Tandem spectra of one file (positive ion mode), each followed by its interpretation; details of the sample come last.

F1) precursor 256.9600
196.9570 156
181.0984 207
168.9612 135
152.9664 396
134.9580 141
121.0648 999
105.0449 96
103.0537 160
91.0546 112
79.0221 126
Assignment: Unknown. Eluted at 143 s.

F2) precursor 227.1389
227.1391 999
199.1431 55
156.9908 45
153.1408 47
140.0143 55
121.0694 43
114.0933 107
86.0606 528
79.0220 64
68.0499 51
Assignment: Ion C11H19N2O3+, likely [M+H]+ of C11H18N2O3; structure open. This scan alone may not settle the call. Confidence 0.74. Eluted at 172 s.
Ranked candidates for C11H18N2O3 [M+H]+: 0.39 cyclo(L-Leu-L-4-Hyp), CC(C)CC1NC(=O)C2CC(O)CN2C1=O | 0.10 CCC(C)C1NC(=O)C2CC(O)CN2C1=O | 0.03 CCCCC1NC(=O)C2CC(O)CN2C1=O (in silico) | 0.48 not listed
Fragment ions: 68.0499 = C4H6N+ loss of C7H13NO3 | 86.0606 = C4H8NO+ loss of C7H11NO2 | 227.1391 = C11H19N2O3+ precursor

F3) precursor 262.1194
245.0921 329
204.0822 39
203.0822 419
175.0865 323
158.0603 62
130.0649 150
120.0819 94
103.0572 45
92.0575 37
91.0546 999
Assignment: Ion C13H16N3O3+, likely [M+H]+ of C13H15N3O3; structure open. Confidence 0.85. Eluted at 158 s.
Ranked candidates for C13H15N3O3 [M+H]+: 0.21 2-[(2S,5S)-5-benzyl-3,6-dioxopiperazin-2-yl]acetamide, NC(=O)CC1NC(=O)C(Cc2ccccc2)NC1=O (in silico) | 0.79 not listed
Fragment ions: 91.0546 = C7H7+ loss of C6H9N3O3 | 120.0819 = C8H10N+ loss of C5H6N2O3 | 130.0649 = C9H8N+ loss of C4H8N2O3 | 158.0603 = C10H8NO+ loss of C3H8N2O2 | 175.0865 = C10H11N2O+ loss of C3H5NO2 | 203.0822 = C11H11N2O2+ loss of C2H5NO | 245.0921 = C13H13N2O3+ loss of NH3

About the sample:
Instrument: ESI-qQTOF Impact II
Sample metadata: method: positive mode LC-MS/MS; run type: medium control; medium: A1 medium; extract: ethyl acetate crude extract
Project: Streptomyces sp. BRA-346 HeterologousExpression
Tags: Marine Bacteria, Heterologous Expression, Epoxyketone peptides, Proteasome inhibitors, Metabolomics, NP3_MS_Workflow
MassIVE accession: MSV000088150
